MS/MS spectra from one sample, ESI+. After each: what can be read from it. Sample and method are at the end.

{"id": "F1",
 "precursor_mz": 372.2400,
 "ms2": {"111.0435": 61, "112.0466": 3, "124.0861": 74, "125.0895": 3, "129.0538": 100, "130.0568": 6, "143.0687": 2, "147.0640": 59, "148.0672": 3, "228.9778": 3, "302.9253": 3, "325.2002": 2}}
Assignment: Low-mass fragments fit 129.0538 C6H9O3+, 124.0861 C6H10N3+, 111.0435 C6H7O2+. RT = 21.6 min

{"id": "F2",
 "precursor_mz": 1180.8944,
 "ms2": {"83.0855": [4, "C6H11+"], "89.0597": 4, "92.0367": 13, "95.0850": [8, "C7H11+"], "153.1147": 4, "309.2760": [100, "C20H37O2+"], "310.2797": 24, "449.2336": [4, "C21H37O10+"], "783.9589": 4, "971.2402": 4, "1097.8297": 5}}
Assignment: Best ion formula, uncertain: C64H126NO17+. Estimated probability 0.57. RT = 21.3 min.
Structure candidates for C64H122O17 [M+NH4]+, most likely first: CCCCCCCCC=CCCCCCCCC(=O)OCCOCCOCCOCCOCCOCCOCCOCCOCCOCCOCCOCCOCCOCCOC(=O)CCCCCCCC=CCCCCCCCC (in silico), p=0.17; other, p=0.83

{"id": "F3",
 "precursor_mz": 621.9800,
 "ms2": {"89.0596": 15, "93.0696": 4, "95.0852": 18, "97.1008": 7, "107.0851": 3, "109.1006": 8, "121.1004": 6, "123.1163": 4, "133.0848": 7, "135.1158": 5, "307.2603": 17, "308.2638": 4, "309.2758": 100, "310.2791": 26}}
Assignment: Low-mass fragments fit 121.1004 C9H13+, 109.1006 C8H13+, 97.1008 C7H13+, 95.0852 C7H11+, 89.0596 C4H9O2+. RT = 20.9 min

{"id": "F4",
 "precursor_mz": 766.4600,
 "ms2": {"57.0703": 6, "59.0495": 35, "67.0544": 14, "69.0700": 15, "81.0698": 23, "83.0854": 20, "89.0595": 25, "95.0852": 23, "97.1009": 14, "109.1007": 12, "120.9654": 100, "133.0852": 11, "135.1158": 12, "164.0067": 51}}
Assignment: Low-mass fragments fit 135.1158 C10H15+, 133.0852 C6H13O3+, 109.1007 C8H13+, 97.1009 C7H13+, 95.0852 C7H11+, 89.0595 C4H9O2+, 83.0854 C6H11+, 81.0698 C6H9+, 69.0700 C5H9+, 67.0544 C5H7+, 59.0495 C3H7O+, 57.0703 C4H9+. RT = 21.1 min

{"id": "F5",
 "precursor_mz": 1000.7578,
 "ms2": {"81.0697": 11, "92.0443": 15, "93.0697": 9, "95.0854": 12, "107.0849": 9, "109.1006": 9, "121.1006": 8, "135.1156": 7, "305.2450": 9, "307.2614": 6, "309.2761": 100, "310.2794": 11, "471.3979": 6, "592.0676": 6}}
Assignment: Low-mass fragments fit 135.1156 C10H15+, 121.1006 C9H13+, 109.1006 C8H13+, 107.0849 C8H11+, 95.0854 C7H11+, 93.0697 C7H9+, 81.0697 C6H9+. RT = 21.1 min

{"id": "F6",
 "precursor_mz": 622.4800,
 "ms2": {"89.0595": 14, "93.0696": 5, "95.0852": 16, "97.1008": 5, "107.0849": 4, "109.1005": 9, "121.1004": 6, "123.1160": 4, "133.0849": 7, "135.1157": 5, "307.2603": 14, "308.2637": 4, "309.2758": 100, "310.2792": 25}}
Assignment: Candidate ion formulas, none certain: C40H64NO4+ 0.50. Low-mass fragments fit 121.1004 C9H13+, 109.1005 C8H13+, 95.0852 C7H11+, 89.0595 C4H9O2+. RT = 21.1 min

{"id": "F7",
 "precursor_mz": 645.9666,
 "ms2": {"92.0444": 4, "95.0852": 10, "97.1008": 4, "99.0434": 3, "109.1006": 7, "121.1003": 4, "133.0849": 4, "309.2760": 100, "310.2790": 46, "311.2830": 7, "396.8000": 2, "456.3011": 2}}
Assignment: Low-mass fragments fit 109.1006 C8H13+, 95.0852 C7H11+. RT = 20.9 min

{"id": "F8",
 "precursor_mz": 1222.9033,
 "ms2": {"89.0596": 3, "93.0695": 2, "95.0853": [17, "C7H11+"], "97.1011": 2, "109.1006": [10, "C8H13+"], "121.1005": [5, "C9H13+"], "123.1159": 2, "135.1152": 4, "307.2604": [21, "C20H35O2+"], "308.2625": 2, "309.2759": [100, "C20H37O2+"], "310.2797": 11}}
Assignment: Likely formula C33H62O9 ([2M+NH4]+, ion C66H128NO18+). This ion alone may not settle the call. Estimated probability 0.88. RT = 21.0 min

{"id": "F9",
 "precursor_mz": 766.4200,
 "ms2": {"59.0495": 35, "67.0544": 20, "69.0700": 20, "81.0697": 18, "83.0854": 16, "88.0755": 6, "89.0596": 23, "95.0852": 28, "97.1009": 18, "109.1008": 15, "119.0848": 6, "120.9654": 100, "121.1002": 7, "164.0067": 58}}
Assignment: Low-mass fragments fit 121.1002 C9H13+, 119.0848 C9H11+, 109.1008 C8H13+, 97.1009 C7H13+, 95.0852 C7H11+, 89.0596 C4H9O2+, 88.0755 C4H10NO+, 83.0854 C6H11+, 81.0697 C6H9+, 69.0700 C5H9+, 67.0544 C5H7+, 59.0495 C3H7O+. RT = 21.1 min

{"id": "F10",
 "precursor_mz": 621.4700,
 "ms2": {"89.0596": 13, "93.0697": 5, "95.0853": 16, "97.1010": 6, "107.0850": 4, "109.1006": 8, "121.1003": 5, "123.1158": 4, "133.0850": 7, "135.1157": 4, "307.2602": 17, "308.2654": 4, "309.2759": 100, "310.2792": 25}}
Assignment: Best ion formula, uncertain: C33H66NO9+. The selected precursor is its M+1 isotope peak. Estimated probability 0.65. RT = 21.2 min

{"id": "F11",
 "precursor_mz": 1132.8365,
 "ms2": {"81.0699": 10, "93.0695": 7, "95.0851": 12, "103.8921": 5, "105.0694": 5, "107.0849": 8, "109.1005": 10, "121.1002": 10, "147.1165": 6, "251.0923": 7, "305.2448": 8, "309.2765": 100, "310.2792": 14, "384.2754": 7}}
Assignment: Low-mass fragments fit 147.1165 C11H15+, 121.1002 C9H13+, 109.1005 C8H13+, 107.0849 C8H11+, 105.0694 C8H9+, 95.0851 C7H11+, 93.0695 C7H9+, 81.0699 C6H9+. RT = 20.9 min

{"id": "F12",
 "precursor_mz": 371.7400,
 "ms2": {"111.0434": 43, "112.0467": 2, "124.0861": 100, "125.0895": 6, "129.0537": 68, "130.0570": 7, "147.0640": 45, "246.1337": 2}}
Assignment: Low-mass fragments fit 124.0861 C6H10N3+, 111.0434 C6H7O2+. RT = 21.5 min

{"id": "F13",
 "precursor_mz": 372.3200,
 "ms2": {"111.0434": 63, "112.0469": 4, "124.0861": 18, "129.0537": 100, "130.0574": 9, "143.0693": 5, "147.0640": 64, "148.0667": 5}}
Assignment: Low-mass fragments fit 143.0693 C7H11O3+, 124.0861 C6H10N3+, 111.0434 C6H7O2+. RT = 22.0 min

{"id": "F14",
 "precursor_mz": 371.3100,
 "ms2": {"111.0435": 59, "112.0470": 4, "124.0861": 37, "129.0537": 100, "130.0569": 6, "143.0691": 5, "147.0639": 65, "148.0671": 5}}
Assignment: Low-mass fragments fit 124.0861 C6H10N3+, 111.0435 C6H7O2+. RT = 21.8 min

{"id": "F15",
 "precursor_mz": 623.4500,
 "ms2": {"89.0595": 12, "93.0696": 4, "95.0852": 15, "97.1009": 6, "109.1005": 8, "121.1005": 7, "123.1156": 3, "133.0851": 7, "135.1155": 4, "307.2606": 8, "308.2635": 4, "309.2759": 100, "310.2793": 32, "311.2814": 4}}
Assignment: Low-mass fragments fit 133.0851 C6H13O3+, 121.1005 C9H13+, 109.1005 C8H13+, 97.1009 C7H13+, 95.0852 C7H11+, 89.0595 C4H9O2+. RT = 21.0 min

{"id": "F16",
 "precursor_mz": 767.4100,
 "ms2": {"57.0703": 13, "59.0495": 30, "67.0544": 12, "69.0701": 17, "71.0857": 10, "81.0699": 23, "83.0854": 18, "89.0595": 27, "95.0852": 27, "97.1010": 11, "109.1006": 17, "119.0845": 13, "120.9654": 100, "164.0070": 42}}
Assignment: Low-mass fragments fit 119.0845 C9H11+, 109.1006 C8H13+, 97.1010 C7H13+, 95.0852 C7H11+, 89.0595 C4H9O2+, 83.0854 C6H11+, 81.0699 C6H9+, 71.0857 C5H11+, 69.0701 C5H9+, 67.0544 C5H7+, 59.0495 C3H7O+, 57.0703 C4H9+. RT = 21.2 min

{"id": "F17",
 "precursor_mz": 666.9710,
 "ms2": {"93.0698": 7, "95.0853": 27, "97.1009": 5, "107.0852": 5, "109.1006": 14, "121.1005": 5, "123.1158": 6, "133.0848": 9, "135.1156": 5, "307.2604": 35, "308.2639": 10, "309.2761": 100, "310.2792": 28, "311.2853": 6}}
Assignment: Low-mass fragments fit 123.1158 C9H15+, 109.1006 C8H13+, 107.0852 C8H11+, 97.1009 C7H13+, 95.0853 C7H11+, 93.0698 C7H9+. RT = 20.9 min

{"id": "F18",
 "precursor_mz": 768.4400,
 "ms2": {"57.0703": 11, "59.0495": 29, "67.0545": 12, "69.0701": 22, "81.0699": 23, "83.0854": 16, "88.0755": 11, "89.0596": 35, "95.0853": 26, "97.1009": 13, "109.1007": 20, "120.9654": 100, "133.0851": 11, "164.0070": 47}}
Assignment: Low-mass fragments fit 133.0851 C6H13O3+, 109.1007 C8H13+, 97.1009 C7H13+, 95.0853 C7H11+, 89.0596 C4H9O2+, 88.0755 C4H10NO+, 83.0854 C6H11+, 81.0699 C6H9+, 69.0701 C5H9+, 67.0545 C5H7+, 59.0495 C3H7O+, 57.0703 C4H9+. RT = 21.3 min

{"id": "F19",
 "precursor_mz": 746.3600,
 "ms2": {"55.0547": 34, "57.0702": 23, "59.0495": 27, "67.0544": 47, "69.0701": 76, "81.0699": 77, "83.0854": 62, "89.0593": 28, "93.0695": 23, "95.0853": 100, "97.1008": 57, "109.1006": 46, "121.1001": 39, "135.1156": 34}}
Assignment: Candidate ion formulas, none certain: C28H60NO21+ 0.29. Low-mass fragments fit 135.1156 C10H15+, 121.1001 C9H13+, 109.1006 C8H13+, 97.1008 C7H13+, 95.0853 C7H11+, 93.0695 C7H9+, 89.0593 C4H9O2+, 83.0854 C6H11+, 81.0699 C6H9+, 69.0701 C5H9+, 67.0544 C5H7+, 59.0495 C3H7O+, 57.0702 C4H9+, 55.0547 C4H7+. RT = 21.0 min

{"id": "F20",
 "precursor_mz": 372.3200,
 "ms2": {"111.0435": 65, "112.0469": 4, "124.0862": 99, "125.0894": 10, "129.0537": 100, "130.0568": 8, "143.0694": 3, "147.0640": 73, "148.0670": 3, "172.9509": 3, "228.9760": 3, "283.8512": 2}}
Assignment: Low-mass fragments fit 124.0862 C6H10N3+, 111.0435 C6H7O2+. RT = 21.6 min

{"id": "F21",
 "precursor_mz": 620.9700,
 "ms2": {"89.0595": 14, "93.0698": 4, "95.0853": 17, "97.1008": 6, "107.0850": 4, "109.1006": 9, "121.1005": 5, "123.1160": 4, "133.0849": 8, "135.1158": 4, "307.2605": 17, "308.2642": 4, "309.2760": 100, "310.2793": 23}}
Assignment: Low-mass fragments fit 121.1005 C9H13+, 109.1006 C8H13+, 97.1008 C7H13+, 95.0853 C7H11+, 89.0595 C4H9O2+. RT = 21.2 min

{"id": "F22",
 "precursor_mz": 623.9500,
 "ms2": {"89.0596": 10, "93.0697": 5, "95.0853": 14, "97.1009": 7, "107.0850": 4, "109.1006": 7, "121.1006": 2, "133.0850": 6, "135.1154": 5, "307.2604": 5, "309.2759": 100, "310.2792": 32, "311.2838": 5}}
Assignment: Low-mass fragments fit 135.1154 C10H15+, 109.1006 C8H13+, 97.1009 C7H13+, 95.0853 C7H11+, 89.0596 C4H9O2+. RT = 20.9 min

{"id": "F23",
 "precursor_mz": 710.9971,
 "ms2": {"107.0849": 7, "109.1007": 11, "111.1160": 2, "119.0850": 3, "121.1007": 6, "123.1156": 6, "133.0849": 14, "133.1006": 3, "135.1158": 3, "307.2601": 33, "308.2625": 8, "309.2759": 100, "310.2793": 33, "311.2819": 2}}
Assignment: Low-mass fragments fit 123.1156 C9H15+, 121.1007 C9H13+, 109.1007 C8H13+, 107.0849 C8H11+. RT = 20.9 min

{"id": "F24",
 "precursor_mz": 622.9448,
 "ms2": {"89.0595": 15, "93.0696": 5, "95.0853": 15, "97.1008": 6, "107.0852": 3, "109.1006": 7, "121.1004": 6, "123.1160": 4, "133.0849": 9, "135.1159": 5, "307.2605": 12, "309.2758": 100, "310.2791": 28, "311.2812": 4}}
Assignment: Low-mass fragments fit 121.1004 C9H13+, 109.1006 C8H13+, 97.1008 C7H13+, 95.0853 C7H11+, 89.0595 C4H9O2+. RT = 21.1 min

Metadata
Organism: Theonella swinhoei
Instrument: Q Exactive
Study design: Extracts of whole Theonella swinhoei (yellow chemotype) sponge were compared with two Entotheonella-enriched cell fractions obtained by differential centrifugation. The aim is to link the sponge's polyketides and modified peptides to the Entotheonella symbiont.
Sample: strain: yellow chemotype
Study: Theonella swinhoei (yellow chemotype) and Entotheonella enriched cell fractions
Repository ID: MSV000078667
